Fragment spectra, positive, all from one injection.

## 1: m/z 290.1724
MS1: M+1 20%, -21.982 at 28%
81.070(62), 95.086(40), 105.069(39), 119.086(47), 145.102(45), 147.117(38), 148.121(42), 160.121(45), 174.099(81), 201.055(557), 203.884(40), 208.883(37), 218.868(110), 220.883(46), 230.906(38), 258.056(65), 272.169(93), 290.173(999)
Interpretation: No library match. Formula: undetermined. Fragments with one fitting formula: 147.117 C11H15+, 119.086 C9H11+, 95.086 C7H11+, 81.070 C6H9+. Retention time: 9.9 min. CE 32.

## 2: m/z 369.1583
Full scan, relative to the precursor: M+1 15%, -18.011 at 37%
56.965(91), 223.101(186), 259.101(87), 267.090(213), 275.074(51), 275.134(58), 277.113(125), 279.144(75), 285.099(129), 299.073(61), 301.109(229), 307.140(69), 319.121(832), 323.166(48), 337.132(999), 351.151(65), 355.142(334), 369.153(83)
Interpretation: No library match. Formula: undetermined. Neutral losses: CH4O to 337.132, C6H10O4 to 223.101. Retention time: 10.1 min. CE 32.

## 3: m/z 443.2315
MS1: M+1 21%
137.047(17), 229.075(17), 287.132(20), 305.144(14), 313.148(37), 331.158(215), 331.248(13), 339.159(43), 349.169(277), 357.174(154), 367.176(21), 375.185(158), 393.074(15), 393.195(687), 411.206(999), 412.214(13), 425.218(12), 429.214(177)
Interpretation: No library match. Tentative formulas, best first: C19H39O9S+, score 0.13. Neutral losses: CH4O to 411.206. Retention time: 10.0 min. CE 32.

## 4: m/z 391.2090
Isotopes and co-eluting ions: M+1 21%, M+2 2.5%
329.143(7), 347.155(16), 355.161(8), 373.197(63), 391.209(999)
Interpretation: Ion formula probably C20H32NaO6+. Retention time: 9.8 min. CE 32.

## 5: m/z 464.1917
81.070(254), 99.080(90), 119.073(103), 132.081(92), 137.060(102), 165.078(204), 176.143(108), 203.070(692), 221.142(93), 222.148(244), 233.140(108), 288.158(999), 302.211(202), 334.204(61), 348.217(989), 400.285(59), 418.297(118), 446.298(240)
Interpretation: C23H30NO9+; most likely C23H29NO9 as [M+H]+. No structure assigned. (p = 0.82) The spectrum may be mixed. Retention time: 10.1 min. CE 32.
Ranked candidates for C23H29NO9 [M+H]+: 0.16 COc1cc(C=CC=CC(=O)N2CCCCC2)ccc1OC1OC(C(=O)O)C(O)C(O)C1O (in silico); 0.84 not listed
Peaks: 348.217 = C20H30NO4+; 302.211 = C19H28NO2+; 233.140 = C11H21O5+; 222.148 = C13H20NO2+; 203.070 = C12H11O3+; 176.143 = C12H18N+; 165.078 = C9H11NO2+•; 137.060 = C8H9O2+; 132.081 = C9H10N+; 119.073 = C8H9N+•; 99.080 = C6H11O+; 81.070 = C6H9+

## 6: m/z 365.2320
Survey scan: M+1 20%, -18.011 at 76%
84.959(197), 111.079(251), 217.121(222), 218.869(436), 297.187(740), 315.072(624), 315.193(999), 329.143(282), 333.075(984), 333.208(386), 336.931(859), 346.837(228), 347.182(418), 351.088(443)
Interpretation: Ion formula probably C21H33O5+. Retention time: 9.9 min. CE 32.

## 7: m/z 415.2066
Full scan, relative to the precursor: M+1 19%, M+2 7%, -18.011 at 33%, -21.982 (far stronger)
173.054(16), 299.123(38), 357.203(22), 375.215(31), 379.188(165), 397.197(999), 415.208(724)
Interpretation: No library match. Formula: undetermined. Neutral losses: H2O to 397.197. Retention time: 10.0 min. CE 32.

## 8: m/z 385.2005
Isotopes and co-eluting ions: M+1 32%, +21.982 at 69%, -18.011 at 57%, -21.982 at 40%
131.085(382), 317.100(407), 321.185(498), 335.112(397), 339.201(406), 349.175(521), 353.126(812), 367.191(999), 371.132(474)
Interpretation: Ion formula probably C23H29O5+. Retention time: 9.7 min. CE 32.

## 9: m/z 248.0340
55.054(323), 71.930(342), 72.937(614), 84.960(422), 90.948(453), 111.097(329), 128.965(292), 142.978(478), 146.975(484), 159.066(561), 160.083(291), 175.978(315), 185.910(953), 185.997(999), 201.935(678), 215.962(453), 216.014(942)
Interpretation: Reads as inorganic or metal-containing ion. (p = 0.80). Retention time: 9.7 min. CE 32.

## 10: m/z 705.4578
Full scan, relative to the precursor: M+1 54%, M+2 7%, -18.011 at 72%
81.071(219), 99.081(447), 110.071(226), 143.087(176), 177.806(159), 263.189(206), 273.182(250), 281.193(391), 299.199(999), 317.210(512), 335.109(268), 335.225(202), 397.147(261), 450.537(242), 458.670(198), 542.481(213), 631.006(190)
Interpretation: Ion formula probably C40H65O10+. Retention time: 9.8 min. CE 32.

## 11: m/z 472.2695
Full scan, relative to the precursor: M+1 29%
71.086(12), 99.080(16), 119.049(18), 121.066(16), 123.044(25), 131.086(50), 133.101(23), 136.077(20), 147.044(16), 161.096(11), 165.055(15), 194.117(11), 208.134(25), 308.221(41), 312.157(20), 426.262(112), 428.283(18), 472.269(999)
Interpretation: C27H38NO6+; most likely C27H37NO6 as [M+H]+. No structure assigned. Class: Carboxylic acids and derivatives. (p = 0.98). Retention time: 9.9 min. CE 32.
Peaks: 472.269 = C27H38NO6+ (precursor); 312.157 = C16H24O6+•; 308.221 = C18H30NO3+; 208.134 = C12H18NO2+; 194.117 = C11H16NO2+; 165.055 = C9H9O3+; 161.096 = C11H13O+; 147.044 = C9H7O2+; 133.101 = C10H13+; 131.086 = C10H11+; 123.044 = C7H7O2+; 119.049 = C8H7O+; 99.080 = C6H11O+; 71.086 = C5H11+

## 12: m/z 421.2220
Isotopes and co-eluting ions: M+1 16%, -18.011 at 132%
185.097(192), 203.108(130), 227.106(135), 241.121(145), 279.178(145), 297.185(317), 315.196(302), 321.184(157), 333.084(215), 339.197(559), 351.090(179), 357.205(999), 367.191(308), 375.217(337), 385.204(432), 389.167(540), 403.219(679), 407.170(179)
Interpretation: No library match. Formula: undetermined. Neutral losses: CH2O2 to 375.217, 3 H2O to 367.191. Retention time: 9.8 min. CE 32.

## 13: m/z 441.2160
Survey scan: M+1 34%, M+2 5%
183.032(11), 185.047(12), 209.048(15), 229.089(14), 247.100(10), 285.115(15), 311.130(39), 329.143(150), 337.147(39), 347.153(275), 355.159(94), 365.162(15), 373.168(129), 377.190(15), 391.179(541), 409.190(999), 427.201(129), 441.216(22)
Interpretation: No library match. Tentative formulas, best first: C20H33N4O5S+, score 0.08. Neutral losses: CH4O to 409.190. Retention time: 9.8 min. CE 32.

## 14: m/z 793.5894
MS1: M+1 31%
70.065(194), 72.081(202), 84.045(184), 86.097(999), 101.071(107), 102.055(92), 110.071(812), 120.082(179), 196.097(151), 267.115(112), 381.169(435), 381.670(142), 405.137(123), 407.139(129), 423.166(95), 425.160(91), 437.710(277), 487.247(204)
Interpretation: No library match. Formula: undetermined. Fragments with one fitting formula: 110.071 C5H8N3+, 102.055 C4H8NO2+, 101.071 C4H9N2O+, 86.097 C5H12N+, 84.045 C4H6NO+, 72.081 C4H10N+, 70.065 C4H8N+. Retention time: 9.7 min. CE 32.

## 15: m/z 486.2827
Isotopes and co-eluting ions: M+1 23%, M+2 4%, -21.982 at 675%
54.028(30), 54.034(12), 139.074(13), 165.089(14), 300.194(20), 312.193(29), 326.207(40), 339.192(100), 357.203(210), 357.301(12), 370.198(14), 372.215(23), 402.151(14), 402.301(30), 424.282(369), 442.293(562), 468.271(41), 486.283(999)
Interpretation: C26H41NNaO6+; most likely C26H41NO6 as [M+Na]+. No structure assigned. (p = 0.83). Retention time: 9.9 min. CE 32.
Peaks: 486.283 = C26H41NNaO6+ (precursor); 468.271 = C26H39NNaO5+ (loss of H2O); 442.293 = C25H41NNaO4+ (loss of CO2); 424.282 = C25H39NNaO3+ (loss of CH2O3); 402.301 = C25H40NO3+ (loss of CHNaO3); 372.215 = C20H31NNaO4+; 357.203 = C20H30NaO4+; 312.193 = C18H27NNaO2+

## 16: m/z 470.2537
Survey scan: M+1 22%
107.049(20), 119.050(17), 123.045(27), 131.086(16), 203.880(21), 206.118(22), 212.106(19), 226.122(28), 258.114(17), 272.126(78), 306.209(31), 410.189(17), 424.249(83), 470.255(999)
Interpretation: C27H36NO6+; most likely C27H35NO6 as [M+H]+. No structure assigned. (p = 0.83). Retention time: 10.0 min. CE 32.
Peaks: 470.255 = C27H36NO6+ (precursor); 424.249 = C26H34NO4+ (loss of CH2O2); 272.126 = C13H20O6+•; 226.122 = C15H16NO+; 212.106 = C14H14NO+; 206.118 = C12H16NO2+; 131.086 = C10H11+; 123.045 = C7H7O2+; 119.050 = C8H7O+; 107.049 = C7H7O+

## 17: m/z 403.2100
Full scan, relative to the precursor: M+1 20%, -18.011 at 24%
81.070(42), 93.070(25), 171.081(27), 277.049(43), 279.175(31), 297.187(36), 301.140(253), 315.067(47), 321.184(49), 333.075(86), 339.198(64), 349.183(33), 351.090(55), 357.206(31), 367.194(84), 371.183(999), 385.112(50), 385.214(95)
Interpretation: Ion formula probably C23H31O6+. A better scan would help confirm this. Retention time: 9.7 min. CE 32.

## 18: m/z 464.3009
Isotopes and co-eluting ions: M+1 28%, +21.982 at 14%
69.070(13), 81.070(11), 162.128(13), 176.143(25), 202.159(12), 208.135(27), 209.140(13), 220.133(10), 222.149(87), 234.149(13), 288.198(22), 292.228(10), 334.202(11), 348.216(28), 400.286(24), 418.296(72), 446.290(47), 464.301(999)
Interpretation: C26H42NO6+; most likely C26H41NO6 as [M+H]+. No structure assigned. (p = 0.75). Retention time: 9.8 min. CE 32.
Peaks: 464.301 = C26H42NO6+ (precursor); 446.290 = C26H40NO5+ (loss of H2O); 418.296 = C25H40NO4+ (loss of CH2O2); 400.286 = C25H38NO3+ (loss of CH2O2 + H2O); 334.202 = C19H28NO4+; 234.149 = C14H20NO2+; 222.149 = C13H20NO2+; 220.133 = C13H18NO2+; 202.159 = C14H20N+; 176.143 = C12H18N+; 162.128 = C11H16N+; 81.070 = C6H9+; 69.070 = C5H9+

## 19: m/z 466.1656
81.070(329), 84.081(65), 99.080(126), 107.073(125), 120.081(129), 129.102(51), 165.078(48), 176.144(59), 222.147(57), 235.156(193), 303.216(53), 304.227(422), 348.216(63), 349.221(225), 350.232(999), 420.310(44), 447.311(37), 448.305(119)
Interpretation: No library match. Formula: undetermined. Fragments with one fitting formula: 129.102 C6H13N2O+, 120.081 C8H10N+, 99.080 C6H11O+, 84.081 C5H10N+, 81.070 C6H9+. The spectrum may be mixed. Retention time: 10.0 min. CE 32.

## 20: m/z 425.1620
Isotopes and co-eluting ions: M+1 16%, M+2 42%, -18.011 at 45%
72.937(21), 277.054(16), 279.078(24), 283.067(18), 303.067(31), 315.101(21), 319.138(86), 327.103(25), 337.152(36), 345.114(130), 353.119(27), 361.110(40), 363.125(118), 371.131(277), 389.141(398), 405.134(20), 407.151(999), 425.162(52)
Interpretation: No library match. Formula: undetermined. Neutral losses: H2O to 407.151, 2 H2O to 389.141, 3 H2O to 371.131. Retention time: 9.9 min. CE 32.

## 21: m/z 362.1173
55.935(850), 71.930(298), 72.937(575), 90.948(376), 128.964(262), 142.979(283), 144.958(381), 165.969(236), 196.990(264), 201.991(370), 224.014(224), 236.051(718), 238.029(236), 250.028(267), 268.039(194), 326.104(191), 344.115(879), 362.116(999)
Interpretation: Likely iron adduct ion: FeC18H26O4+. (p = 0.87). Retention time: 9.8 min. CE 32.

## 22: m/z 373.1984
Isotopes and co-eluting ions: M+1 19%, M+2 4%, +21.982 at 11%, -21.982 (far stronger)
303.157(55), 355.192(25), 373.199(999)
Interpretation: C20H30NaO5+; most likely C20H30O5 as [M+Na]+. No structure assigned. Class: Prenol lipids. (p = 0.75). Retention time: 9.9 min. CE 32.
Ranked candidates for C20H30O5 [M+Na]+: 0.18 C=CC1(C)CC(=O)C2(O)C(C)(O1)C(O)C=C1C(C)(C)CCC(O)C12C; 0.11 CC(C)=CCC(O)C1(O)C(O)=C(C(=O)C(C)C)C(=O)C1CC=C(C)C; 0.03 C=CC1(C)CC(=O)C2(O)C(C)(CC(=O)C3C(C)(C)CCC(O)C32C)O1 (in silico); 0.68 not listed
Peaks: 373.199 = C20H30NaO5+ (precursor); 303.157 = C16H24NaO4+ (loss of C4H6O)

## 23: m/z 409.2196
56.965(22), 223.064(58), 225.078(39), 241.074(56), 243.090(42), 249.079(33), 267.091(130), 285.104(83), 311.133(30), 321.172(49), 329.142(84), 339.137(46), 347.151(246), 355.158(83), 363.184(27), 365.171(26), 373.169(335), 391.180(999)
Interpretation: Ion formula probably C20H34NaO7+. Another ion of the same compound would help confirm this. The spectrum may be mixed. Retention time: 9.8 min. CE 32.

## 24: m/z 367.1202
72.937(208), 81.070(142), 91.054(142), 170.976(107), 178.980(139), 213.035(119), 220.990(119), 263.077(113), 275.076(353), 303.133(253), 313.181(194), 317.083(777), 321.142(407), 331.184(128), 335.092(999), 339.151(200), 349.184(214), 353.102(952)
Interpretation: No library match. Formula: undetermined. Fragments with one fitting formula: 91.054 C7H7+, 81.070 C6H9+. The spectrum may be mixed. Retention time: 10.1 min. CE 32.

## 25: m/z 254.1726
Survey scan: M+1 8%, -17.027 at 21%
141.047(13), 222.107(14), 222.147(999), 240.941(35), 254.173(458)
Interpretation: Ion formula probably C12H25NNaO3+. (p = 0.83). Retention time: 10.0 min. CE 32.
Peaks: 254.173 = C12H25NNaO3+ (precursor); 222.147 = C11H21NNaO2+ (loss of CH4O)

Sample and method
Acquired on: Thermo Q Exactive HF-X Orbitrap
Sample: run type: pooled QC; chromatography: Reversed phase; Acquity UPLC HSS T3 C18 (100 x 2.1mm, 1.8um); material: Seminal plasma
Dataset: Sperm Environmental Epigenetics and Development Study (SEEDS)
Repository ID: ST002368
